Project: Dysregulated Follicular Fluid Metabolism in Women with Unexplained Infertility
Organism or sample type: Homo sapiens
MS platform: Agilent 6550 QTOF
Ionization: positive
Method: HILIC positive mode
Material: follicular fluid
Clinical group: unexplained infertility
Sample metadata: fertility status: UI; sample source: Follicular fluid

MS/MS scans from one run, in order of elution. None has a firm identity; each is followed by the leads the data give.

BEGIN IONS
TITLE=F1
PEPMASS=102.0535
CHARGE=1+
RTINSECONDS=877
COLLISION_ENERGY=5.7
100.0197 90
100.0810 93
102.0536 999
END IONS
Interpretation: The ion is C4H8NO2+. Possibly formed in the source.

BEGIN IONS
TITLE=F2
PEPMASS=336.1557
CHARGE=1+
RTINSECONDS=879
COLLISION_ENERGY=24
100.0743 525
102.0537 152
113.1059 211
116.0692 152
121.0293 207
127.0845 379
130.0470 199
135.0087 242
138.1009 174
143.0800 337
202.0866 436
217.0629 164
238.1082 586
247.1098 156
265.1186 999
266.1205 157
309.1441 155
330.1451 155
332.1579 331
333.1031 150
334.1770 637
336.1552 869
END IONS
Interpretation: Losses from the precursor: HCN to 309.1441. Low-mass fragments fit 143.0800 C6H11N2O2+, 138.1009 C7H12N3+, 116.0692 C5H10NO2+, 113.1059 C6H13N2+, 102.0537 C4H8NO2+. No confident formula. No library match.

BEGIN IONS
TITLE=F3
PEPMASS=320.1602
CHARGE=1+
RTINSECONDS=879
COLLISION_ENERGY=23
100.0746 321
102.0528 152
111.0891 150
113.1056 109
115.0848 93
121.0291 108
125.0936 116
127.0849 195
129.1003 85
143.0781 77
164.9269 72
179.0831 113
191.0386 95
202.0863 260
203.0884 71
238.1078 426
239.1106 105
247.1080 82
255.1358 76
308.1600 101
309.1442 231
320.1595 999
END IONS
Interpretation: Low-mass fragments fit 115.0848 C5H11N2O+, 113.1056 C6H13N2+. No confident formula. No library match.

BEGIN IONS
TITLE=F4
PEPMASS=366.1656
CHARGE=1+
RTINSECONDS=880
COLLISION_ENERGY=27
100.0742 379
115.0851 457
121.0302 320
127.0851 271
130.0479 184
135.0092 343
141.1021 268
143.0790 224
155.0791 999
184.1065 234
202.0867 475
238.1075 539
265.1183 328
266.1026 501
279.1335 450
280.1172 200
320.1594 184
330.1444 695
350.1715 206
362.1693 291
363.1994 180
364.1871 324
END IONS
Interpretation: Losses from the precursor: 2 H2O to 330.1444, CH2O2 to 320.1594. Low-mass fragments fit 130.0479 C5H8NO3+, 115.0851 C5H11N2O+. No confident formula. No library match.

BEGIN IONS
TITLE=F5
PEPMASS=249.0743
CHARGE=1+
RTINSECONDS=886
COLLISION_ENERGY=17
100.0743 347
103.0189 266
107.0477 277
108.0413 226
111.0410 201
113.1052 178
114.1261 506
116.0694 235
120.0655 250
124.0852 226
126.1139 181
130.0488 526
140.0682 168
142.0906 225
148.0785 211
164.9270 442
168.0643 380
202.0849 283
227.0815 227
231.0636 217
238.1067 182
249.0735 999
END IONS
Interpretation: Losses from the precursor: H2O to 231.0636. Low-mass fragments fit 168.0643 C8H10NO3+, 130.0488 C5H8NO3+, 124.0852 C6H10N3+, 120.0655 C4H10NO3+, 116.0694 C5H10NO2+. No confident formula. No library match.

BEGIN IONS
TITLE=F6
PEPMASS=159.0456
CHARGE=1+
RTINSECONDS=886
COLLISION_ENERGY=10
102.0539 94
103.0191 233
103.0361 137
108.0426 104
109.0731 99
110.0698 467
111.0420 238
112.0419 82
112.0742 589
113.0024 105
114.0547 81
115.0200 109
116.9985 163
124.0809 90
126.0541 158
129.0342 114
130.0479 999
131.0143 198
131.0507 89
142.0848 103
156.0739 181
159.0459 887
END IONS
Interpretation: Losses from the precursor: C2H4 to 131.0143, CH2O to 129.0342, C3H6 to 116.9985, CH4S to 111.0420. Low-mass fragments fit 110.0698 C5H8N3+. Often a marker: 110.0698 (histidine immonium); isomers are possible. No confident formula. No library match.

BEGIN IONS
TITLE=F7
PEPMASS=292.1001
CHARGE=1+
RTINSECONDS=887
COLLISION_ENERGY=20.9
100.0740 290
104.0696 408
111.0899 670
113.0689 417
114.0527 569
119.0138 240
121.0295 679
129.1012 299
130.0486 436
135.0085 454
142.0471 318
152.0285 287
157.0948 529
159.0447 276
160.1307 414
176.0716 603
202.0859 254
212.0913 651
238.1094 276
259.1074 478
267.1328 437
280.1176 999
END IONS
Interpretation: Tentative composition C11H18NO8+. A better scan would help confirm this.

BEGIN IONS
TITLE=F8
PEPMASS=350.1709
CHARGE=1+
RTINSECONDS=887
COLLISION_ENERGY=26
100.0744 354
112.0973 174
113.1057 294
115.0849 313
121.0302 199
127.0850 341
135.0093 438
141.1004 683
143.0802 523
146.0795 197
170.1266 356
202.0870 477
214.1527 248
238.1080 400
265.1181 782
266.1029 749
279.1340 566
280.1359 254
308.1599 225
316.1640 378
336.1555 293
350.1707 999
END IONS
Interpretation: Losses from the precursor: C2H2O to 308.1599. Low-mass fragments fit 170.1266 C8H16N3O+, 146.0795 C6H12NO3+, 143.0802 C6H11N2O2+, 115.0849 C5H11N2O+, 113.1057 C6H13N2+. Tentative formulas, best first: C14H28N3O5S+, score 0.26. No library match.

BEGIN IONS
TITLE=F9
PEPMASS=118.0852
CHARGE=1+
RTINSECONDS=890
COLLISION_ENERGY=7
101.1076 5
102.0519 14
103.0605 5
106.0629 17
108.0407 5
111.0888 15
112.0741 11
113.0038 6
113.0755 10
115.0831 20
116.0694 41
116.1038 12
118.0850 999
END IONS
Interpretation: The ion is C5H12NO2+.

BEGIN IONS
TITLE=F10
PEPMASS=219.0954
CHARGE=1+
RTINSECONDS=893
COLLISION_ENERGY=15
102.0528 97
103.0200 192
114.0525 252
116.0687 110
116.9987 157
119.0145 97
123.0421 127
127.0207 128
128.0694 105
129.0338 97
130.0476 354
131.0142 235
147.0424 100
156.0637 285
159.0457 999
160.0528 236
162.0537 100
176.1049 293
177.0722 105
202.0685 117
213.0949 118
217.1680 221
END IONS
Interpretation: Tentative composition C8H15N2O5+. This spectrum alone may not be enough to confirm it. Much of the strong signal is not assigned to this ion.

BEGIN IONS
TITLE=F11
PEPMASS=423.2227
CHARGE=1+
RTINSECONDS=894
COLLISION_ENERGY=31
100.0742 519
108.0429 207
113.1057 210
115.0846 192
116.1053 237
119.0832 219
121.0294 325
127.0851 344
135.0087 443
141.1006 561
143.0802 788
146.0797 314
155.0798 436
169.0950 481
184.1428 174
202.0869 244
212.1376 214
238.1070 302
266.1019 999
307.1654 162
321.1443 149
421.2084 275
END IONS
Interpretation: Low-mass fragments fit 146.0797 C6H12NO3+, 143.0802 C6H11N2O2+, 113.1057 C6H13N2+. No confident formula. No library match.

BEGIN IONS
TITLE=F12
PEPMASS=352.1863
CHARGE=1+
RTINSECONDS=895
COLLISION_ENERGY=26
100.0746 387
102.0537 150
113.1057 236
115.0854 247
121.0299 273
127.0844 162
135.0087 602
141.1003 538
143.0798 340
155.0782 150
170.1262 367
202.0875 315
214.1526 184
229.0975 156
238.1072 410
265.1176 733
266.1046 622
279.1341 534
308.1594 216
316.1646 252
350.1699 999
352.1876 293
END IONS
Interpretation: Losses from the precursor: 2 H2O to 316.1646. Low-mass fragments fit 143.0798 C6H11N2O2+, 115.0854 C5H11N2O+, 113.1057 C6H13N2+, 102.0537 C4H8NO2+. No confident formula. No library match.

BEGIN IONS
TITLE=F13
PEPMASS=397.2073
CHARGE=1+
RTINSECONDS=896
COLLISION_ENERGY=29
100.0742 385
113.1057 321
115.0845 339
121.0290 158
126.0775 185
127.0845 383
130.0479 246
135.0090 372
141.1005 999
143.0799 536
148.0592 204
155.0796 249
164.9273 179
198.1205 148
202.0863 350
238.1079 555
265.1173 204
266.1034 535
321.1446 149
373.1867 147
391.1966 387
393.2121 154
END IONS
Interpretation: Low-mass fragments fit 143.0799 C6H11N2O2+, 130.0479 C5H8NO3+, 113.1057 C6H13N2+. No confident formula. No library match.

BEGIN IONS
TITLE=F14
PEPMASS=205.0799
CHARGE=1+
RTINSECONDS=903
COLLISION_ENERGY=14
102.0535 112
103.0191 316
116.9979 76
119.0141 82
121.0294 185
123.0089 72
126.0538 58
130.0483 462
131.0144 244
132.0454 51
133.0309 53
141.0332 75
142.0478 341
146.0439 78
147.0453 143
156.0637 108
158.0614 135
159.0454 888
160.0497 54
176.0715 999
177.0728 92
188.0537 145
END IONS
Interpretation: Tentative composition C7H13N2O5+. This spectrum alone may not be enough to confirm it. Much of the strong signal is not assigned to this ion.

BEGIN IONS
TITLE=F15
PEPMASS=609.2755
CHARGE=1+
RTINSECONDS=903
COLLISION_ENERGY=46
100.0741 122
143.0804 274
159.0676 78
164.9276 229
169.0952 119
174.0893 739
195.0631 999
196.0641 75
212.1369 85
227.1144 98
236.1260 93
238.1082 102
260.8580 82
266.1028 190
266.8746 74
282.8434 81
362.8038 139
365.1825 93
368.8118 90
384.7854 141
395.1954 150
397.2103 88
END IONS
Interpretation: Tentatively Reserpine, COC(=O)C1C2CC3c4[nH]c5cc(OC)ccc5c4CCN3CC2CC(OC(=O)c2cc(OC)c(OC)c(OC)c2)C1OC (C33H40N2O9, [M+H]+).
Ranked candidates for C33H40N2O9 [M+H]+: 61% Reserpine, COC(=O)C1C2CC3c4[nH]c5cc(OC)ccc5c4CCN3CC2CC(OC(=O)c2cc(OC)c(OC)c(OC)c2)C1OC; 12% Methoserpidine, COC(=O)C1C2CC3c4[nH]c5ccc(OC)cc5c4CCN3CC2CC(OC(=O)c2cc(OC)c(OC)c(OC)c2)C1OC; 27% not listed
Annotated peaks: m/z 100.0741 C5H10NO+; m/z 143.0804 C6H11N2O2+; m/z 169.0952 C8H13N2O2+; m/z 174.0893 C11H12NO+; m/z 195.0631 C10H11O4+; m/z 236.1260 C13H18NO3+; m/z 238.1082 C15H14N2O+•; m/z 266.1028 C16H14N2O2+•; m/z 365.1825 C22H25N2O3+; m/z 397.2103 C23H29N2O4+
